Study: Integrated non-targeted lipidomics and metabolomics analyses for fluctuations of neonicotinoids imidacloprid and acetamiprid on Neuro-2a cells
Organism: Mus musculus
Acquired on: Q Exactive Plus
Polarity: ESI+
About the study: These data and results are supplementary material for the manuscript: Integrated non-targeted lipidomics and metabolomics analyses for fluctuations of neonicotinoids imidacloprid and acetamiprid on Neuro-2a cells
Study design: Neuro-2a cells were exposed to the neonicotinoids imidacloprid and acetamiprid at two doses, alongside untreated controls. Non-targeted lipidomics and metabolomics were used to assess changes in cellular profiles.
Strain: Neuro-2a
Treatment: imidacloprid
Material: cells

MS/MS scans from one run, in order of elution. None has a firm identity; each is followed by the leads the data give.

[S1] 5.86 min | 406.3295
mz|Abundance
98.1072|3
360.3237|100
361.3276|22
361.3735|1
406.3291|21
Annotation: C23H45NNaO3+; most likely C23H45NO3 as [M+Na]+. No structure assigned. Estimated probability 0.72.
Fragment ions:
- 360.3237 = C22H43NNaO+ loss of CH2O2
- 406.3291 = C23H45NNaO3+ (precursor)
Possible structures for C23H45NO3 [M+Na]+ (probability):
- Serinolamide A, CCCCCCCCCCCCCC=CCCC(=O)N(C)C(CO)COC, p=0.26
- 11-(dodecanoylamino)undecanoic acid, CCCCCCCCCCCC(=O)NCCCCCCCCCCC(=O)O, p=0.03
- other, p=0.71

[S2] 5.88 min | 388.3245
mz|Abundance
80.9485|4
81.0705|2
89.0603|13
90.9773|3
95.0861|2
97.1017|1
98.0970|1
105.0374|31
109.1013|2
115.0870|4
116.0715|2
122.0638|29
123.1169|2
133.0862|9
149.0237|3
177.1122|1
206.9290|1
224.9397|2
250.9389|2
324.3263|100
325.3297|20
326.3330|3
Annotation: Small ions: 89.0603 C4H9O2+. Candidate ion formulas, none certain: C22H46NO2S+ 0.16.

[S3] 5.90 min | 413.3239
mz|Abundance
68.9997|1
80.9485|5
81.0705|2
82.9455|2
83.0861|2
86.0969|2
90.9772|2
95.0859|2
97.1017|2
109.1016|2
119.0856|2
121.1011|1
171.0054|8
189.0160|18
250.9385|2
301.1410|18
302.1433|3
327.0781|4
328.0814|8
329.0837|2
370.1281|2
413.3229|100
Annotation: Tentative composition C22H46NaO5+. This ion alone may not settle the call.

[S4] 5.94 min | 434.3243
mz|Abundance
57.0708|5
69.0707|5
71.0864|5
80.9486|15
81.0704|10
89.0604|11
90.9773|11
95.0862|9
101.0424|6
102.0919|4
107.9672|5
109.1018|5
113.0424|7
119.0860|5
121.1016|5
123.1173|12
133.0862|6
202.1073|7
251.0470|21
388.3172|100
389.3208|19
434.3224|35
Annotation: Small ions: 119.0860 C9H11+, 95.0862 C7H11+, 89.0604 C4H9O2+, 81.0704 C6H9+, 71.0864 C5H11+, 69.0707 C5H9+.

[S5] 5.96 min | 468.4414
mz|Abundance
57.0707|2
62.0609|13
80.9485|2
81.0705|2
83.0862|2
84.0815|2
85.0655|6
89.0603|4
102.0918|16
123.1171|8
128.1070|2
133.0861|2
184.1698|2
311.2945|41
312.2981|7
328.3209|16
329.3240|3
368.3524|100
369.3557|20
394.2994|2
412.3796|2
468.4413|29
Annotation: Tentatively CCCCCCCCCCCCCCCCCC(=O)OCCN1C(C)(C)CC(O)CC1(C)C or a related isomer (C29H57NO3, [M+H]+). Likely class: Fatty Acyls. Estimated probability 0.61.
Fragment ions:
- 62.0609 = C2H8NO+
- 85.0655 = C5H9O+
- 102.0918 = C5H12NO+
- 311.2945 = C20H39O2+
- 328.3209 = C20H42NO2+
- 368.3524 = C23H46NO2+
- 468.4413 = C29H58NO3+ (precursor)
Possible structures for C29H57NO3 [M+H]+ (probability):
- CCCCCCCCCCCCCCCCCC(=O)OCCN1C(C)(C)CC(O)CC1(C)C, p=0.61
- other, p=0.39

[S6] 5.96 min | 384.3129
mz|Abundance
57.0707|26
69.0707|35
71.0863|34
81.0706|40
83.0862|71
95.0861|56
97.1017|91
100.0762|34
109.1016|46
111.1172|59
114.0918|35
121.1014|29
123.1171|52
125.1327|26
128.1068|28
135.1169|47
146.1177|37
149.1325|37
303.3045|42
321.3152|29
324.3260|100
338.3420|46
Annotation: Small ions: 149.1325 C11H17+, 135.1169 C10H15+, 125.1327 C9H17+, 121.1014 C9H13+, 114.0918 C6H12NO+, 111.1172 C8H15+, 109.1016 C8H13+, 100.0762 C5H10NO+, 97.1017 C7H13+, 95.0861 C7H11+, 83.0862 C6H11+, 81.0706 C6H9+, 71.0863 C5H11+, 69.0707 C5H9+, 57.0707 C4H9+.

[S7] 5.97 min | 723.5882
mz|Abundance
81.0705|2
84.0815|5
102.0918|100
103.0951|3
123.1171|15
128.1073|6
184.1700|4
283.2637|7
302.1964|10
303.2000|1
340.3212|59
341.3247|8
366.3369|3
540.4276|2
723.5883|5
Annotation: Tentative composition C42H79N2O7+. Estimated probability 0.76.
Fragment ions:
- 84.0815 = C5H10N+
- 102.0918 = C5H12NO+
- 128.1073 = C7H14NO+
- 184.1700 = C11H22NO+
- 283.2637 = C18H35O2+
- 302.1964 = C15H28NO5+
- 340.3212 = C21H42NO2+
- 723.5883 = C42H79N2O7+ (precursor)

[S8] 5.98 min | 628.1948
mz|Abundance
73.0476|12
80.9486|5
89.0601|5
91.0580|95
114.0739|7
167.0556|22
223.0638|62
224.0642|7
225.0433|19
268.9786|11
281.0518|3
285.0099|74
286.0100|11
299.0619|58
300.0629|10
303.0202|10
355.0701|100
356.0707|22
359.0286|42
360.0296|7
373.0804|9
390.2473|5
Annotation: Likely siloxane background ion. Estimated probability 0.95.

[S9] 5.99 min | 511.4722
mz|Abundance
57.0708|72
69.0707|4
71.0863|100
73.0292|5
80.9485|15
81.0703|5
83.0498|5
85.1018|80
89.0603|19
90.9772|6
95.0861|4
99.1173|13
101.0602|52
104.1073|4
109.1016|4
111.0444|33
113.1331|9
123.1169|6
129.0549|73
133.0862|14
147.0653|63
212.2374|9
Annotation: Ion formula C32H63O4+; adduct and structure open. Likely class: Fatty Acyls. A better scan would help confirm this. Estimated probability 0.96.
Fragment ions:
- 57.0708 = C4H9+
- 69.0707 = C5H9+
- 71.0863 = C5H11+
- 73.0292 = C3H5O2+
- 81.0703 = C6H9+
- 83.0498 = C5H7O+
- 85.1018 = C6H13+
- 95.0861 = C7H11+
- 99.1173 = C7H15+
- 101.0602 = C5H9O2+
- 111.0444 = C6H7O2+
- 113.1331 = C8H17+
- 129.0549 = C6H9O3+
- 147.0653 = C6H11O4+

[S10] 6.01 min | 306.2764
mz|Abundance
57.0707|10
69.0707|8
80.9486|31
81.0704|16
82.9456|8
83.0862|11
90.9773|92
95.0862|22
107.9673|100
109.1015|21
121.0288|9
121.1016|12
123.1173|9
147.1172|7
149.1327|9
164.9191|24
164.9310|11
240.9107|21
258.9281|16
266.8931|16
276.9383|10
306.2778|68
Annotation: Small ions: 95.0862 C7H11+, 83.0862 C6H11+, 81.0704 C6H9+, 69.0707 C5H9+, 57.0707 C4H9+.

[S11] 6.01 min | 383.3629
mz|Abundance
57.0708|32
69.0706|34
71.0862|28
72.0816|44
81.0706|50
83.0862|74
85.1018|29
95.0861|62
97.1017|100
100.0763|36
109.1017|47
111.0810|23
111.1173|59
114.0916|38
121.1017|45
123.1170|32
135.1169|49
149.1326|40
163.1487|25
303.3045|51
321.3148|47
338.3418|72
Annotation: Losses from the precursor: CH3NO to 338.3418. Candidate ion formulas, none certain: C23H47N2O2+ 0.75. The first would be C23H46N2O2 as [M+H]+. Under C23H47N2O2+: fragments: 338.3418 C22H44NO+, 321.3148 C22H41O+, 303.3045 C22H39+, 163.1487 C12H19+, 149.1326 C11H17+, 135.1169 C10H15+, 121.1017 C9H13+, 114.0916 C6H12NO+, 111.1173 C8H15+, 111.0810 C7H11O+, 109.1017 C8H13+, 100.0763 C5H10NO+, 97.1017 C7H13+, 95.0861 C7H11+, 85.1018 C6H13+, 83.0862 C6H11+, 81.0706 C6H9+, 72.0816 C4H10N+, 71.0862 C5H11+, 69.0706 C5H9+, 57.0708 C4H9+.

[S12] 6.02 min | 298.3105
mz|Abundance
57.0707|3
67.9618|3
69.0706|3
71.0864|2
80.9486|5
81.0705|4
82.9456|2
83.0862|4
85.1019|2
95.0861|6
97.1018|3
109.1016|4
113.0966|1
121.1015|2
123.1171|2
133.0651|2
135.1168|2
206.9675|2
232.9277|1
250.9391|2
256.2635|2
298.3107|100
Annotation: Tentative composition C19H40NO+. A better scan would help confirm this. Estimated probability 0.78.
Fragment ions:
- 57.0707 = C4H9+
- 69.0706 = C5H9+
- 71.0864 = C5H11+
- 81.0705 = C6H9+
- 83.0862 = C6H11+
- 85.1019 = C6H13+
- 95.0861 = C7H11+
- 97.1018 = C7H13+
- 109.1016 = C8H13+
- 113.0966 = C7H13O+
- 121.1015 = C9H13+
- 135.1168 = C10H15+
- 256.2635 = C16H34NO+ loss of C3H6
- 298.3107 = C19H40NO+ (precursor)

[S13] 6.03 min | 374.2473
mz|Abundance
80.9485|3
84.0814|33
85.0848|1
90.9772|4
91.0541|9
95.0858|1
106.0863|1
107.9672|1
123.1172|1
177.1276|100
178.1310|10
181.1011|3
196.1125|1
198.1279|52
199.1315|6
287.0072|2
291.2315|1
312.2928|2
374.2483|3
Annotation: Tentative composition C26H32NO+. Estimated probability 0.50.
Fragment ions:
- 84.0814 = C5H10N+
- 91.0541 = C7H7+
- 177.1276 = C12H17O+
- 198.1279 = C14H16N+
- 374.2483 = C26H32NO+ (precursor)

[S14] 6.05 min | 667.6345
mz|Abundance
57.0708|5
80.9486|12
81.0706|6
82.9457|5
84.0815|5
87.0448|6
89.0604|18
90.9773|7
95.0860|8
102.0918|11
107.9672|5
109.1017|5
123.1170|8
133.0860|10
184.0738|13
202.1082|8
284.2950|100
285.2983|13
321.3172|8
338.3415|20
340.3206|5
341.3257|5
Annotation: Candidate ion formulas, none certain: C41H83N2O4+ 0.53. Under C41H83N2O4+: fragment formulas: 340.3206 C21H42NO2+, 338.3415 C22H44NO+, 321.3172 C22H41O+, 284.2950 C18H38NO+, 202.1082 C9H16NO4+, 109.1017 C8H13+, 102.0918 C5H12NO+, 95.0860 C7H11+, 87.0448 C4H7O2+, 84.0815 C5H10N+, 81.0706 C6H9+, 57.0708 C4H9+.

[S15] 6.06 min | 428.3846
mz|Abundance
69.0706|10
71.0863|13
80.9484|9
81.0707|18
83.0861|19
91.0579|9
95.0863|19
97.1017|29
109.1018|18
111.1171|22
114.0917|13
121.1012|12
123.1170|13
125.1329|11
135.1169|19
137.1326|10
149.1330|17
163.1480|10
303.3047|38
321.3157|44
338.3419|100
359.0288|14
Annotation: Small ions: 163.1480 C12H19+, 149.1330 C11H17+, 137.1326 C10H17+, 135.1169 C10H15+, 125.1329 C9H17+, 121.1012 C9H13+, 114.0917 C6H12NO+, 111.1171 C8H15+, 109.1018 C8H13+, 97.1017 C7H13+, 95.0863 C7H11+, 83.0861 C6H11+, 81.0707 C6H9+, 71.0863 C5H11+, 69.0706 C5H9+. Candidate ion formulas, none certain: C24H50N3O3+ 0.50.

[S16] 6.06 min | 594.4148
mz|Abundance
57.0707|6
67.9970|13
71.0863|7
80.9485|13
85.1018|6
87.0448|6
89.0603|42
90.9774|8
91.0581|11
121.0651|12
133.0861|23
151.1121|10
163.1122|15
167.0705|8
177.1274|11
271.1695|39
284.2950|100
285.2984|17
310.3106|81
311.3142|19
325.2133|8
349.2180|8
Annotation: Small ions: 89.0603 C4H9O2+, 87.0448 C4H7O2+, 85.1018 C6H13+, 71.0863 C5H11+, 57.0707 C4H9+. Possible markers: 89.0603 (polyethylene glycol unit).

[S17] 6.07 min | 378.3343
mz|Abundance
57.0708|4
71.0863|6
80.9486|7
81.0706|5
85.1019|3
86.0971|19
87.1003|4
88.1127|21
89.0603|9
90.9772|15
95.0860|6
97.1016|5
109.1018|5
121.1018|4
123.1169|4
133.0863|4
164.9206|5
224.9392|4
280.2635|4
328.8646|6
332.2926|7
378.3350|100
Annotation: Losses from the precursor: C2H6O to 332.2926. Small ions: 133.0863 C6H13O3+, 121.1018 C9H13+, 109.1018 C8H13+, 97.1016 C7H13+, 95.0860 C7H11+, 89.0603 C4H9O2+, 88.1127 C5H14N+, 86.0971 C5H12N+, 85.1019 C6H13+, 81.0706 C6H9+, 71.0863 C5H11+, 57.0708 C4H9+. Possible markers: 133.0863 (polyethylene glycol unit), 89.0603 (polyethylene glycol unit), 86.0971 (leucine or isoleucine immonium).

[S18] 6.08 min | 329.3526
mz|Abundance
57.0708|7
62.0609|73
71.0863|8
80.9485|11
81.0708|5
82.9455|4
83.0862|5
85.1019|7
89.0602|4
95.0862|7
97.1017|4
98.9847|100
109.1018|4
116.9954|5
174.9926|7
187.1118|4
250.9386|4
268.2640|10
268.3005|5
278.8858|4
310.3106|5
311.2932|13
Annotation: Tentative composition C20H45N2O+. This ion alone may not settle the call. Some main peaks are unassigned, so the spectrum may be mixed.

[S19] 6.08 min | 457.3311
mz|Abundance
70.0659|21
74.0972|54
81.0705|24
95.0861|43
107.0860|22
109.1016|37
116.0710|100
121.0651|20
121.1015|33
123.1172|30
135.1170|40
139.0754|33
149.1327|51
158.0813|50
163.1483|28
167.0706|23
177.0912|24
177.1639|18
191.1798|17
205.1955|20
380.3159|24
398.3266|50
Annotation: Small ions: 163.1483 C12H19+, 149.1327 C11H17+, 135.1170 C10H15+, 121.1015 C9H13+, 121.0651 C8H9O+, 116.0710 C5H10NO2+, 109.1016 C8H13+, 107.0860 C8H11+, 95.0861 C7H11+, 81.0705 C6H9+, 74.0972 C4H12N+, 70.0659 C4H8N+. Possible markers: 70.0659 (proline immonium).

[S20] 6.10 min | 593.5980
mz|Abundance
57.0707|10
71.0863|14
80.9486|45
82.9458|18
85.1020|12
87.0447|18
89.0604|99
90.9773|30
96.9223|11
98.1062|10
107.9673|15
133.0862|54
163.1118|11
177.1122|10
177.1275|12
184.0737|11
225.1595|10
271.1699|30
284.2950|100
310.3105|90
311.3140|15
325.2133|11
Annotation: C38H77N2O2+; most likely C38H76N2O2 as [M+H]+. No structure assigned. Estimated probability 0.75.
Fragment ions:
- 57.0707 = C4H9+
- 71.0863 = C5H11+
- 85.1020 = C6H13+
- 87.0447 = C4H7O2+
- 163.1118 = C11H15O+
- 177.1275 = C12H17O+
- 284.2950 = C18H38NO+
- 310.3105 = C20H40NO+
Possible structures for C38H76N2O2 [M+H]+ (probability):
- N-[1-(octadecanoylamino)ethyl]octadecanamide, CCCCCCCCCCCCCCCCCC(=O)NC(C)NC(=O)CCCCCCCCCCCCCCCCC, p=0.41
- CCCCCCCCCCCCCCCCCC(=O)NCCNC(=O)CCCCCCCCCCCCCCCCC, p=0.09
- other, p=0.50

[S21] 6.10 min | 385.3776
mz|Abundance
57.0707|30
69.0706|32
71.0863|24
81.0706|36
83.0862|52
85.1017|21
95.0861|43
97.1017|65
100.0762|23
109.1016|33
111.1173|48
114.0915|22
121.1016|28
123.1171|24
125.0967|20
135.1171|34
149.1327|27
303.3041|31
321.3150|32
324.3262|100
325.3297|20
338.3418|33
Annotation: Small ions: 149.1327 C11H17+, 135.1171 C10H15+, 125.0967 C8H13O+, 121.1016 C9H13+, 111.1173 C8H15+, 109.1016 C8H13+, 100.0762 C5H10NO+, 97.1017 C7H13+, 95.0861 C7H11+, 85.1017 C6H13+, 83.0862 C6H11+, 81.0706 C6H9+, 71.0863 C5H11+, 69.0706 C5H9+, 57.0707 C4H9+. Candidate ion formulas, none certain: C23H49N2O2+ 0.20.

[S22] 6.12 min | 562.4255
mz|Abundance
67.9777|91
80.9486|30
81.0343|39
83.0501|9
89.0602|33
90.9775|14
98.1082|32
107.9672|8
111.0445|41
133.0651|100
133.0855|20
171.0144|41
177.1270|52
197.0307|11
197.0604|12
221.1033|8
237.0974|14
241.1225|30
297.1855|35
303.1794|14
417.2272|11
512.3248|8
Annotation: Small ions: 111.0445 C6H7O2+, 89.0602 C4H9O2+, 83.0501 C5H7O+, 81.0343 C5H5O+. Possible markers: 89.0602 (polyethylene glycol unit).
